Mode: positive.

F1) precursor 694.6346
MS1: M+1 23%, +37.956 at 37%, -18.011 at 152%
+, <10%: 88.9253,247.9642,426.8672,543.4338. ++, 10-30%: 88.1120 [C5H14N+],238.2528 [C16H32N+],268.2637 [C17H34NO+],658.6497. +++, >30%: 250.2531 [C17H32N+].
-> Ion formula probably C43H84NO5+. It comes off at 19.3 min. Energy setting: 30.
Ranked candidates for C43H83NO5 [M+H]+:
- CCCCCCCCCCCCC=CC(O)C(CO)NC(=O)CCCCCCCCCCCOC(=O)CCCCCCCCCCCCC, p=0.16
- other, p=0.84

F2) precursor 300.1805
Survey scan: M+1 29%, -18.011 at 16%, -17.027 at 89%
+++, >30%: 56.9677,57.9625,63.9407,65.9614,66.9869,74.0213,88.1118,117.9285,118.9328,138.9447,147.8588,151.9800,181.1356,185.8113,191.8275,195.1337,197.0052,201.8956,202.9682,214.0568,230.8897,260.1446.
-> Ion formula probably C15H26NO5+. Some main peaks are unassigned, so the spectrum may be mixed. It comes off at 19.3 min. Energy setting: 30.

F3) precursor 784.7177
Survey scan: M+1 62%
+, <10%: 83.0491,97.1022,102.0633,111.1166,113.0598 [C6H9O2+],173.0808 [C8H13O4+],184.0733,206.0398,392.3420,709.9929. +++, >30%: 88.1119.
-> Ion formula probably C51H94NO4+. A better scan would help confirm this. It comes off at 19.3 min. Energy setting: 30.

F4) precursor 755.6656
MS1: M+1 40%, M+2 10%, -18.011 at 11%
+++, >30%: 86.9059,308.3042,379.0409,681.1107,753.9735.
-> Ion formula probably C48H87N2O4+. This ion alone may not settle the call. It comes off at 19.3 min. Energy setting: 30.

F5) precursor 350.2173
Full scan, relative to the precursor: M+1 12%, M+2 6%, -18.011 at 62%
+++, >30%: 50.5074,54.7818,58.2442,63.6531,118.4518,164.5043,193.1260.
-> Ion formula probably C16H32NO7+. This ion alone may not settle the call. Some main peaks are unassigned, so the spectrum may be mixed. It comes off at 19.3 min. Energy setting: 30.

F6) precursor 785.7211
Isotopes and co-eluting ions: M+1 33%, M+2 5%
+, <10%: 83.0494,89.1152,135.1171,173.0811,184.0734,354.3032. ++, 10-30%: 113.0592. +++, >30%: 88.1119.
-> Ion formula probably C51H94NO4+. What was isolated is the M+1 isotope of that ion. It comes off at 19.3 min. Energy setting: 30.

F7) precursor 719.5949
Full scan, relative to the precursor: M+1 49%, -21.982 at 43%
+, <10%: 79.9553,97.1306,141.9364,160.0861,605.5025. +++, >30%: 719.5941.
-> Ion formula probably C46H80NaO4+. This ion alone may not settle the call. It comes off at 19.3 min. Energy setting: 30.

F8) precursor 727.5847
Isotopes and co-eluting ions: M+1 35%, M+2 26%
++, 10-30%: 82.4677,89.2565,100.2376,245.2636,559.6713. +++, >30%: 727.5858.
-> The ion is C44H80NaO6+. This ion alone may not settle the call. It comes off at 19.4 min. Energy setting: 30.

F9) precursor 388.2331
++, 10-30%: 59.0604,102.1267 [C6H16N+],164.9131,183.1434,353.7216. +++, >30%: 88.1120 [C5H14N+].
-> Ion formula probably C19H34NO7+. This ion alone may not settle the call. The spectrum may be mixed. It comes off at 19.4 min. Energy setting: 30.

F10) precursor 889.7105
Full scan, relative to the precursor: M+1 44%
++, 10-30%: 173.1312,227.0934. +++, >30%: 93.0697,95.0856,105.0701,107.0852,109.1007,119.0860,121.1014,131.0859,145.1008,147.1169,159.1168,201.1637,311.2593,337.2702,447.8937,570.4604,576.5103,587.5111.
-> The ion is C57H94NO6+. Class: Glycerolipids. What was isolated is the M+1 isotope of that ion. It comes off at 19.4 min. Energy setting: 30.

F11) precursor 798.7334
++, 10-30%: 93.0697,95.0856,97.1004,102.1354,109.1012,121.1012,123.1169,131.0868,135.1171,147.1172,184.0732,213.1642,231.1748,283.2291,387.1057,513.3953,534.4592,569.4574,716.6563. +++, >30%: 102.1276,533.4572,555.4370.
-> By mass alone: 135.1171 C10H15+, 123.1169 C9H15+, 121.1012 C9H13+, 109.1012 C8H13+, 102.1276 C6H16N+, 95.0856 C7H11+, 93.0697 C7H9+. The spectrum may be mixed. It comes off at 19.4 min. Energy setting: 30.

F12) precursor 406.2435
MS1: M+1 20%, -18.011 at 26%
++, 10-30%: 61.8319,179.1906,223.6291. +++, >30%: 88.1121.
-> Ion formula probably C19H36NO8+. A better scan would help confirm this. It comes off at 19.4 min. Energy setting: 30.

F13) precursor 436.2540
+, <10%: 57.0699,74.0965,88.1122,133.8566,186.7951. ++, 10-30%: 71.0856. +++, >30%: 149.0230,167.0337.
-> By mass alone: 88.1122 C5H14N+, 74.0965 C4H12N+, 71.0856 C5H11+, 57.0699 C4H9+. The spectrum may be mixed. It comes off at 19.4 min. Energy setting: 30.

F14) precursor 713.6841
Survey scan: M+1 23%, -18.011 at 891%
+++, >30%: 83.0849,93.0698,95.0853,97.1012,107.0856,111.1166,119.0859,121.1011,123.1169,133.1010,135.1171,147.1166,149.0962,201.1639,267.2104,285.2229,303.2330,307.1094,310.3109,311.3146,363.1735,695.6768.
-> The ion is C44H90NO5+. What was isolated is the M+1 isotope of that ion. It comes off at 19.4 min. Energy setting: 30.

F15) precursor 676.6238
+, <10%: 81.0698,83.0854,95.0853,97.1012,109.1011,121.1009,135.1167,233.2256,251.2586,426.4296,646.6507,658.6498. ++, 10-30%: 238.2527 [C16H32N+],268.2632 [C17H34NO+]. +++, >30%: 250.2528 [C17H32N+].
-> Tentatively the lipid Cer 43:3;O3 (C43H81NO4, [M+H]+). The spectrum may be mixed. It comes off at 19.4 min. Energy setting: 30.

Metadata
Organism or sample type: Caenorhabditis elegans
Mass spectrometer: Thermo Orbitrap ID-X Tribrid
Study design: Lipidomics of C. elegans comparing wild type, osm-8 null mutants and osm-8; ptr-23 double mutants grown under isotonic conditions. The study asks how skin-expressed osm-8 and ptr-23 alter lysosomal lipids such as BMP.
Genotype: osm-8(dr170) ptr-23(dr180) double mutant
Material: whole worms (day 1 adults)
Time: day 1 adult
Medium: NGM plates with OP50, 51 mM NaCl
Method: positive mode lipidomics, C18
Dataset: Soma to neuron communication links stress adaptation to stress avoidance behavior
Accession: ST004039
